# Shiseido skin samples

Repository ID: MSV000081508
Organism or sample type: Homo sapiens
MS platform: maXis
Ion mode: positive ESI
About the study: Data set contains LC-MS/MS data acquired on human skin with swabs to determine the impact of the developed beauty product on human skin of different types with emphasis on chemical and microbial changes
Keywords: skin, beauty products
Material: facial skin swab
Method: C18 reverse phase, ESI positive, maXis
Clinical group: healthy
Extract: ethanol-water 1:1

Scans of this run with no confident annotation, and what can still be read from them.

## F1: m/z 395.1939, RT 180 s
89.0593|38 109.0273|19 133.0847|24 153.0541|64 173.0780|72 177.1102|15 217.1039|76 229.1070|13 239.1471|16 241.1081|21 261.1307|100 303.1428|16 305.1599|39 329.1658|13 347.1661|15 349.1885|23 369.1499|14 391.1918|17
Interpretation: Losses from the precursor: CH2O2 to 349.1885. Small ions: 89.0593 C4H9O2+. Candidate ion formulas, none certain: C18H27N4O6+ (85% of fragment height).

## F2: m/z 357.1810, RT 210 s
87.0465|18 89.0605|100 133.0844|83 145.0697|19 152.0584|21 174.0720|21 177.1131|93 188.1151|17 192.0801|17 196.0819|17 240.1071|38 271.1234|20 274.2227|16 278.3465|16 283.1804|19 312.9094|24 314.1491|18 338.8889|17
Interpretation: Losses from the precursor: C2H2O3 to 283.1804. Small ions: 89.0605 C4H9O2+.

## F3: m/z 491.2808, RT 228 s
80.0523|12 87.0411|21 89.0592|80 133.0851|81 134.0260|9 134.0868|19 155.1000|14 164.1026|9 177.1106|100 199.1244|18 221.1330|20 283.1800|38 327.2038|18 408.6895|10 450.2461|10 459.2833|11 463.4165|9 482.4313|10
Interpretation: Small ions: 89.0592 C4H9O2+.

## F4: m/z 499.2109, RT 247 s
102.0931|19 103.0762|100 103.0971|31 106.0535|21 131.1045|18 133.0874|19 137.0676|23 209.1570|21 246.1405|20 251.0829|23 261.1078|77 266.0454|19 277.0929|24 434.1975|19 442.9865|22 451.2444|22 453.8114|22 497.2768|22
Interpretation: Small ions: 103.0971 C3H11N4+, 102.0931 C5H12NO+.

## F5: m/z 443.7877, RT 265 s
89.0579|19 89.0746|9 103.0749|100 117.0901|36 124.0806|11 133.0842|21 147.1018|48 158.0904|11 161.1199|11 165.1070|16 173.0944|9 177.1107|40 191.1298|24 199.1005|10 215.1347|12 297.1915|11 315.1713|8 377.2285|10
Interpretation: Small ions: 89.0579 C4H9O2+.

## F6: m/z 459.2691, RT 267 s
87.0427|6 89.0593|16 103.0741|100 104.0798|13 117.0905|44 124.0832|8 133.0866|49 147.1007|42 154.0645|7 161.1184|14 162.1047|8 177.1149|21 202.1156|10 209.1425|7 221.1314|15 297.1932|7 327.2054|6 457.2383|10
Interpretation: Small ions: 89.0593 C4H9O2+, 87.0427 C4H7O2+.

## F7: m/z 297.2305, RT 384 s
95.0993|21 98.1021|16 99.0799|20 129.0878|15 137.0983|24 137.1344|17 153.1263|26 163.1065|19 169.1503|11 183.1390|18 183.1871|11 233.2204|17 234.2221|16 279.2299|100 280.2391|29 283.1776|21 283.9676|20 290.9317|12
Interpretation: Small ions: 137.1344 C10H17+.

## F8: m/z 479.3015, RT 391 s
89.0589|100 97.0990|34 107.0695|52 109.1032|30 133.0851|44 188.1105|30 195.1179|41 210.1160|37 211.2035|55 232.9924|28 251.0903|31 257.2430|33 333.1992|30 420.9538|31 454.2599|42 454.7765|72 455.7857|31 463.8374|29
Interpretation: Small ions: 109.1032 C8H13+, 107.0695 C4H11O3+, 89.0589 C4H9O2+.

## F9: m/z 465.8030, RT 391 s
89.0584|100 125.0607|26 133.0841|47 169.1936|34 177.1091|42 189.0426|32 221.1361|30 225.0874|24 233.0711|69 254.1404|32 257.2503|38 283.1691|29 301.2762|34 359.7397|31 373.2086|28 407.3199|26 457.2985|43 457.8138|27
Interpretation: Small ions: 169.1936 C12H25+, 89.0584 C4H9O2+.

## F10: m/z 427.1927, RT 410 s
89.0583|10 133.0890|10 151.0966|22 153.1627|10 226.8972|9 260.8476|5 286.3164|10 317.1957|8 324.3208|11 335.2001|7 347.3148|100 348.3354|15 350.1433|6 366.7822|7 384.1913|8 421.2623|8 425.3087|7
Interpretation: Small ions: 153.1627 C11H21+, 89.0583 C4H9O2+.

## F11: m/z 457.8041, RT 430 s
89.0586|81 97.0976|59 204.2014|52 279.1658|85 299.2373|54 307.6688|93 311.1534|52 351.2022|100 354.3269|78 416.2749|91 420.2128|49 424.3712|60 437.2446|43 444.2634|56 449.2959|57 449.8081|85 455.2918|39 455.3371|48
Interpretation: Small ions: 89.0586 C4H9O2+.

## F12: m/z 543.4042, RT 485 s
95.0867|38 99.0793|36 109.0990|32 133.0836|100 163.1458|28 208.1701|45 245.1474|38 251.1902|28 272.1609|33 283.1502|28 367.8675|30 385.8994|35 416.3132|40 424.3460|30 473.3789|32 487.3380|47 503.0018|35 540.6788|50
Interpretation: Losses from the precursor: C4H8 to 487.3380. Small ions: 95.0867 C7H11+.

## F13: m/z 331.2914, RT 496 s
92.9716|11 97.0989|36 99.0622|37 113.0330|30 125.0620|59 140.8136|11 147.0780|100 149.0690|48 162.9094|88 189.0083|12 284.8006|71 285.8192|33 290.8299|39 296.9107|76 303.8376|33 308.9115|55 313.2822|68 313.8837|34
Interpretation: Losses from the precursor: H2O to 313.2822. Small ions: 113.0330 C4H5N2O2+.

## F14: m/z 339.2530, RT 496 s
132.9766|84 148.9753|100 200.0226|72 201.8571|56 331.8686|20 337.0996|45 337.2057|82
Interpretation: Best ion formula, uncertain: C18H36NaO4+. This scan alone may not settle the call.

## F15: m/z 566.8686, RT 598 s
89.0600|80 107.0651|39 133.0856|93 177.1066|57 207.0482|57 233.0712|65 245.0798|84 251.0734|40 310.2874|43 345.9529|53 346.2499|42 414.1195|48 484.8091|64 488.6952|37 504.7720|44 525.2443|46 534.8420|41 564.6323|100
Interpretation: Likely inorganic or metal-containing ion. This scan alone may not settle the call. (p = 0.57)
